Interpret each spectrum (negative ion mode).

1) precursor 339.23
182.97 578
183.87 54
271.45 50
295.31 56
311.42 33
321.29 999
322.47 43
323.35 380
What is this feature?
Ion formula probably C23H31O2-. The call may need more than this one scan. Retention 5339 s. Energy setting: 35.

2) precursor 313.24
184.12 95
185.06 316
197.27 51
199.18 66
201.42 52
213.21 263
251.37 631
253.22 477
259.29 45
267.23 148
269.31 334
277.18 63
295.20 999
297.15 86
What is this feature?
Ion formula probably C18H33O4-. The call may need more than this one scan. Retention 5451 s. Energy setting: 35.

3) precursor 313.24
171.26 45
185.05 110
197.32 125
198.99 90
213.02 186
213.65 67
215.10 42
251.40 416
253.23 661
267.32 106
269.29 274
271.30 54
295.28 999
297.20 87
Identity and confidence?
Ion formula probably C18H33O4-. The call may need more than this one scan. Retention 5390 s. Energy setting: 35.

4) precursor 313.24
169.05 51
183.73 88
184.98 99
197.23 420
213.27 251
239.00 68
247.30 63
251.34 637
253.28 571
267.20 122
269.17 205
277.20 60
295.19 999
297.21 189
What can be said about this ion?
Ion formula probably C18H33O4-. The call may need more than this one scan. Retention 5310 s. Energy setting: 35.

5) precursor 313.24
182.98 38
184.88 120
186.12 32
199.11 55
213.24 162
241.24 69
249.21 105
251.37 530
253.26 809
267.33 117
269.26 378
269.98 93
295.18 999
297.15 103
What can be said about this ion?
Ion formula probably C18H33O4-. The call may need more than this one scan. Retention 5420 s. Energy setting: 35.

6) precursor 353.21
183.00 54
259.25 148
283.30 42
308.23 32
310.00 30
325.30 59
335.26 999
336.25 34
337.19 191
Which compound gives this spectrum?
Ion formula probably C23H29O3-. The call may need more than this one scan. Retention 5445 s. Energy setting: 35.

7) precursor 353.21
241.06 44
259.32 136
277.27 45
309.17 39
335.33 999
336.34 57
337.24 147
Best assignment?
Ion formula probably C23H29O3-. The call may need more than this one scan. Retention 5326 s. Energy setting: 35.

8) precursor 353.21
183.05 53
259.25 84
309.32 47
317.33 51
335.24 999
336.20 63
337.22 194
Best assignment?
Ion formula probably C23H29O3-. The call may need more than this one scan. Retention 5320 s. Energy setting: 35.

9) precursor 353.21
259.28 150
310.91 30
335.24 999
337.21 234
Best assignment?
Ion formula probably C23H29O3-. The call may need more than this one scan. Retention 5411 s. Energy setting: 35.

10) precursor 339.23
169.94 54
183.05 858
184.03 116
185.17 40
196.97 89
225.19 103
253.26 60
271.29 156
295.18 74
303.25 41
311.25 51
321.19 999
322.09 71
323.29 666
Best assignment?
Ion formula probably C23H31O2-. The call may need more than this one scan. Retention 5457 s. Energy setting: 35.

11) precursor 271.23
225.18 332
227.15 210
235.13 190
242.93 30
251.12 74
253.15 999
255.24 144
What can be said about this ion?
The ion is C16H31O3-. A better scan would help confirm this. Retention 5511 s. Energy setting: 35.

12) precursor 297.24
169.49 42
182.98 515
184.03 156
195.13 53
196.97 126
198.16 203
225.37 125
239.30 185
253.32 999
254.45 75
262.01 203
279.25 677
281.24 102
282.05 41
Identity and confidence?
Ion formula probably C18H33O3-. The call may need more than this one scan. Retention 5508 s. Energy setting: 35.

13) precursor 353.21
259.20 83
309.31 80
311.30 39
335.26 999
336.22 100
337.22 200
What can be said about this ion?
Ion formula probably C23H29O3-. The call may need more than this one scan. Retention 5378 s. Energy setting: 35.

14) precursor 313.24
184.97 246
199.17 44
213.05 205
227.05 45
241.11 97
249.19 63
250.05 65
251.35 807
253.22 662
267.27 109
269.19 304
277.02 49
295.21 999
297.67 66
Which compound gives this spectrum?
Ion formula probably C18H33O4-. The call may need more than this one scan. Retention 5487 s. Energy setting: 35.

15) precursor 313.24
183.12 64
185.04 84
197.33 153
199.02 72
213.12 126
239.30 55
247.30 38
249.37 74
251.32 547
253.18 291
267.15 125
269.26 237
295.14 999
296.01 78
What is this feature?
Ion formula probably C18H33O4-. The call may need more than this one scan. Retention 5366 s. Energy setting: 35.

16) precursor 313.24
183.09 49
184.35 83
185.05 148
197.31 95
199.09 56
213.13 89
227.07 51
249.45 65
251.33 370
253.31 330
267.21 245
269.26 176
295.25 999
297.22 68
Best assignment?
Ion formula probably C18H33O4-. The call may need more than this one scan. Retention 5333 s. Energy setting: 35.

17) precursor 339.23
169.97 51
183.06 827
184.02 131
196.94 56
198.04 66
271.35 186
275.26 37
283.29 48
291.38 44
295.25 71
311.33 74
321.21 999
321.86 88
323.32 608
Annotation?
Ion formula probably C23H31O2-. The call may need more than this one scan. Retention 5488 s. Energy setting: 35.

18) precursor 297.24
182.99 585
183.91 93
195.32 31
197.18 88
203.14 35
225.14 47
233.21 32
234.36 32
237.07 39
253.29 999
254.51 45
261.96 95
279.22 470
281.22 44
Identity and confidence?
Ion formula probably C18H33O3-. A better scan would help confirm this. Retention 5391 s. Energy setting: 35.

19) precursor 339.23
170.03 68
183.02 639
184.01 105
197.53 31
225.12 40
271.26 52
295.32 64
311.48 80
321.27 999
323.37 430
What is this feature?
Ion formula probably C23H31O2-. The call may need more than this one scan. Retention 5403 s. Energy setting: 35.

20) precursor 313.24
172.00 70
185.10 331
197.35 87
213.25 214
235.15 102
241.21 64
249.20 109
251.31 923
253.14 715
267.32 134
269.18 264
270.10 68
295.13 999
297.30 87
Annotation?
Ion formula probably C18H33O4-. The call may need more than this one scan. Retention 5427 s. Energy setting: 35.

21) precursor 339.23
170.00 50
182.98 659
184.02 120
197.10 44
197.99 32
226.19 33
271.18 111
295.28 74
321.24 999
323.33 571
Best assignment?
Ion formula probably C23H31O2-. The call may need more than this one scan. Retention 5430 s. Energy setting: 35.

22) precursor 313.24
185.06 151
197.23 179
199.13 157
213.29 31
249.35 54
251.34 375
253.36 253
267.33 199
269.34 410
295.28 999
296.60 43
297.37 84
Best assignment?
Ion formula probably C18H33O4-. The call may need more than this one scan. Retention 5306 s. Energy setting: 35.

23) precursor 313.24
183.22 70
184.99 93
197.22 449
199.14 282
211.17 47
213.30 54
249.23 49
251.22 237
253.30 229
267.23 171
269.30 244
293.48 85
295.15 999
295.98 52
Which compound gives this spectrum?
Ion formula probably C18H33O4-. The call may need more than this one scan. Retention 5274 s. Energy setting: 35.

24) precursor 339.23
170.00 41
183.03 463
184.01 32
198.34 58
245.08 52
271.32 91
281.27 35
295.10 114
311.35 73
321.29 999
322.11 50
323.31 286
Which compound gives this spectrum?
Ion formula probably C23H31O2-. The call may need more than this one scan. Retention 5346 s. Energy setting: 35.

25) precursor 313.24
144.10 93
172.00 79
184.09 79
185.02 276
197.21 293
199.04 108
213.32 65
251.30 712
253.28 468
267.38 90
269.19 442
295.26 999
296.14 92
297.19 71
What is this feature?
Ion formula probably C18H33O4-. The call may need more than this one scan. Retention 5360 s. Energy setting: 35.

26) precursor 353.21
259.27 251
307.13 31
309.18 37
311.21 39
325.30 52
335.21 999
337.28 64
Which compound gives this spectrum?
Ion formula probably C23H29O3-. The call may need more than this one scan. Retention 5469 s. Energy setting: 35.

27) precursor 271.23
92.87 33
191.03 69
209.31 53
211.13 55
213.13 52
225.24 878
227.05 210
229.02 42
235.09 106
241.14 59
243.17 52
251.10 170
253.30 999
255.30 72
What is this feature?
The ion is C16H31O3-. A better scan would help confirm this. Retention 5507 s. Energy setting: 35.

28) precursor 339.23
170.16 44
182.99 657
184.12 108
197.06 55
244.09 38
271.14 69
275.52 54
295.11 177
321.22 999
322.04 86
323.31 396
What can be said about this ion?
Ion formula probably C23H31O2-. The call may need more than this one scan. Retention 5280 s. Energy setting: 35.

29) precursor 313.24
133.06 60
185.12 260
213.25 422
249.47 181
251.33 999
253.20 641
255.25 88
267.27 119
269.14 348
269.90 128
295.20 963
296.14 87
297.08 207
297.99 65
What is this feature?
Ion formula probably C18H33O4-. The call may need more than this one scan. Retention 5458 s. Energy setting: 35.

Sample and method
Acquired on: LTQ-FT (Thermo Fisher Scientific)
Sample metadata: blank injection
Dataset: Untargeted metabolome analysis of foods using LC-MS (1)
